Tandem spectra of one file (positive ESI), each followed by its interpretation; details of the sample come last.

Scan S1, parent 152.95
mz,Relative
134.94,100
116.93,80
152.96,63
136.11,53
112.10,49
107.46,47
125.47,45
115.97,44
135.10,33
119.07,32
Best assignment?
Likely inorganic or metal-containing ion. This scan alone may not settle the call. Eluted at 2.6 min.

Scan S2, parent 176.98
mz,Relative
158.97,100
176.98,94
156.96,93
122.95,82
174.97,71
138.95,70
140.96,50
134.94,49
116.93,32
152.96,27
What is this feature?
Likely inorganic or metal-containing ion. This scan alone may not settle the call. Eluted at 2.3 min.

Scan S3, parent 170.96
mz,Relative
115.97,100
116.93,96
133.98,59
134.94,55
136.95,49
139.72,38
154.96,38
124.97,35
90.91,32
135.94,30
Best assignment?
Likely inorganic or metal-containing ion. This scan alone may not settle the call. Eluted at 2.5 min.

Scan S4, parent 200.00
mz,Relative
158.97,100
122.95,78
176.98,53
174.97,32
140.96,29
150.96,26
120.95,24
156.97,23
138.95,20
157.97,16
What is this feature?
Likely inorganic or metal-containing ion. This scan alone may not settle the call. Eluted at 2.6 min.

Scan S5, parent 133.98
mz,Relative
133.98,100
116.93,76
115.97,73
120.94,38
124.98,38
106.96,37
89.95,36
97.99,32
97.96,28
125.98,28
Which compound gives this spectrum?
Likely inorganic or metal-containing ion. This scan alone may not settle the call. Eluted at 2.7 min.

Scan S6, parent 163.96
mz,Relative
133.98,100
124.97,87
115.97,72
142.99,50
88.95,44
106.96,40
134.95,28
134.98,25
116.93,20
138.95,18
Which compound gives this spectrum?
Likely inorganic or metal-containing ion. This scan alone may not settle the call. Eluted at 2.7 min.

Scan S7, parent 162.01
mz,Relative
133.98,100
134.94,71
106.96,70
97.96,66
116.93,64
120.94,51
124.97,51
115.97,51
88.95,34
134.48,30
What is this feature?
Likely inorganic or metal-containing ion. This scan alone may not settle the call. Eluted at 2.2 min.

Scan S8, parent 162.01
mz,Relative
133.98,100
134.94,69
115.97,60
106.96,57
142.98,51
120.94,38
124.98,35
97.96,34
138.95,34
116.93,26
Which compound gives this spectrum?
Likely inorganic or metal-containing ion. This scan alone may not settle the call. Eluted at 2.2 min.

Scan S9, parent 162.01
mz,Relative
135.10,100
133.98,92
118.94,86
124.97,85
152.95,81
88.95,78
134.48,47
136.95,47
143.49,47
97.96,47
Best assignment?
Likely inorganic or metal-containing ion. This scan alone may not settle the call. Eluted at 3.0 min.

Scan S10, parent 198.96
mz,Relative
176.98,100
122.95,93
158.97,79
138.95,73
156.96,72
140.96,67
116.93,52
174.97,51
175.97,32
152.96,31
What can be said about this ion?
Likely inorganic or metal-containing ion. This scan alone may not settle the call. Eluted at 2.2 min.

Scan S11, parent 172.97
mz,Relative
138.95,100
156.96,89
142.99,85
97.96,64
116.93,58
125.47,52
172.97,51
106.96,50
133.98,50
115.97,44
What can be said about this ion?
Likely inorganic or metal-containing ion. This scan alone may not settle the call. Eluted at 2.1 min.

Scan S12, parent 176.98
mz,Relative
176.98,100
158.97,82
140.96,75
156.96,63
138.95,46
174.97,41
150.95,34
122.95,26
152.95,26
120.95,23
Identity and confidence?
Likely inorganic or metal-containing ion. This scan alone may not settle the call. Eluted at 2.3 min.

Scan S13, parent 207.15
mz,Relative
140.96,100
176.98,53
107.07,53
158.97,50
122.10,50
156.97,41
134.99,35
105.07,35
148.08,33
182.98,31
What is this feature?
Best ion formula, uncertain: C12H19N2O+. This spectrum alone may not be enough to confirm it. Eluted at 1.9 min.

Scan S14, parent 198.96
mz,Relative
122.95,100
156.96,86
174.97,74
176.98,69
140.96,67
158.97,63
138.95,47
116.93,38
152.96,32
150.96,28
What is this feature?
Likely inorganic or metal-containing ion. This scan alone may not settle the call. Eluted at 2.1 min.

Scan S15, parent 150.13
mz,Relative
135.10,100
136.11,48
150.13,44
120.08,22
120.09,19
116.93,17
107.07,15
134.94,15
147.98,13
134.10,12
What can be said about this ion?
Ion formula C10H16N+; adduct and structure open. This scan alone may not settle the call. Eluted at 2.6 min.

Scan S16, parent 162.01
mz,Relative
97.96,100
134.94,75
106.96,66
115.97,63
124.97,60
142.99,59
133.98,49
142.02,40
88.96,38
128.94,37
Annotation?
Likely inorganic or metal-containing ion. This scan alone may not settle the call. Eluted at 2.9 min.

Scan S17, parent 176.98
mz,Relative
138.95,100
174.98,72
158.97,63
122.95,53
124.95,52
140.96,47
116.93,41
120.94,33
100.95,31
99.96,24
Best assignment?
Likely inorganic or metal-containing ion. This scan alone may not settle the call. Eluted at 1.9 min.

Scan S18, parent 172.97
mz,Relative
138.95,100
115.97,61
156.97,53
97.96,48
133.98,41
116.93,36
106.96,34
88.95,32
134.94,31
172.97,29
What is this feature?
Likely inorganic or metal-containing ion. This scan alone may not settle the call. Eluted at 2.2 min.

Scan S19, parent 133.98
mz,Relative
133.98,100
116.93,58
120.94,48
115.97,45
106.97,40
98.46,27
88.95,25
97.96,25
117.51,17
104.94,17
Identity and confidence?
Likely inorganic or metal-containing ion. This scan alone may not settle the call. Eluted at 2.1 min.

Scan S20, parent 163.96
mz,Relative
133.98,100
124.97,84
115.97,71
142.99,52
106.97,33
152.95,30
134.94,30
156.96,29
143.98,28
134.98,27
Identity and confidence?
Likely inorganic or metal-containing ion. This scan alone may not settle the call. Eluted at 2.2 min.

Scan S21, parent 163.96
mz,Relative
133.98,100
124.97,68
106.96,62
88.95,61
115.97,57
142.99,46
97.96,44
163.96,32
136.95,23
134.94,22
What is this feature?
Likely inorganic or metal-containing ion. This scan alone may not settle the call. Eluted at 2.2 min.

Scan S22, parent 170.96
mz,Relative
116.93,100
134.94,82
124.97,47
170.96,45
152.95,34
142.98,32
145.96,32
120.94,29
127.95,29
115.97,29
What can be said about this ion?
Likely inorganic or metal-containing ion. This scan alone may not settle the call. Eluted at 2.4 min.

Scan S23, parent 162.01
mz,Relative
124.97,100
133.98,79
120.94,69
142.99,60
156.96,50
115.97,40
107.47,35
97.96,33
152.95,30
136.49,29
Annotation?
Likely inorganic or metal-containing ion. This scan alone may not settle the call. Eluted at 2.9 min.

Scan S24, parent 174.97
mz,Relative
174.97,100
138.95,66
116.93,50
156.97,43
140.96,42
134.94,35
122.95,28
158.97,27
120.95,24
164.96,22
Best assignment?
Best ion formula, uncertain: C2H7O5S2+. This scan alone may not settle the call. Eluted at 2.9 min.

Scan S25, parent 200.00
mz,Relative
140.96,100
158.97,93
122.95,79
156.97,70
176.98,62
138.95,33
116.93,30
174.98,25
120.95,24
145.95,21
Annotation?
Likely inorganic or metal-containing ion. This scan alone may not settle the call. Eluted at 2.8 min.

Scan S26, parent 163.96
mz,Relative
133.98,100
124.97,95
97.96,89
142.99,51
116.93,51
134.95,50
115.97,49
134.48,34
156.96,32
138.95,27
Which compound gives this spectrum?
Likely inorganic or metal-containing ion. This scan alone may not settle the call. Eluted at 2.4 min.

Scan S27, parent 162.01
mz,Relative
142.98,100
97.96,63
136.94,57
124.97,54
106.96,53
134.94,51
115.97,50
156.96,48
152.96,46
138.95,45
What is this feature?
Likely inorganic or metal-containing ion. This scan alone may not settle the call. Eluted at 3.0 min.

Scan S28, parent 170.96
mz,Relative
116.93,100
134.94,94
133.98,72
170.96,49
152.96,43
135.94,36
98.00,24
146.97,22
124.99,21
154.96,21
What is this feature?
Likely inorganic or metal-containing ion. This scan alone may not settle the call. Eluted at 1.9 min.

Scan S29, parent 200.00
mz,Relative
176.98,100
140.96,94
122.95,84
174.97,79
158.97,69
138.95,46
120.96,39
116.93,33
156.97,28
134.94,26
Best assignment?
Likely inorganic or metal-containing ion. This scan alone may not settle the call. Eluted at 2.7 min.

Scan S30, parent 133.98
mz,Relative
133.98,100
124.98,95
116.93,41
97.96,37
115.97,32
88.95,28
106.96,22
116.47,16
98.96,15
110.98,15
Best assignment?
Likely inorganic or metal-containing ion. This scan alone may not settle the call. Eluted at 2.1 min.

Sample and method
Organism: Homo sapiens
MS platform: maXis
Study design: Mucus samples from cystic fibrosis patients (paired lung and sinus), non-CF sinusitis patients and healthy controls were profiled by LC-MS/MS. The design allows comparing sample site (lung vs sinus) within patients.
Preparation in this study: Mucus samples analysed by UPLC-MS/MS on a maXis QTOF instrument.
Material: sinus mucus
Study: CF sinusitis samples
Repository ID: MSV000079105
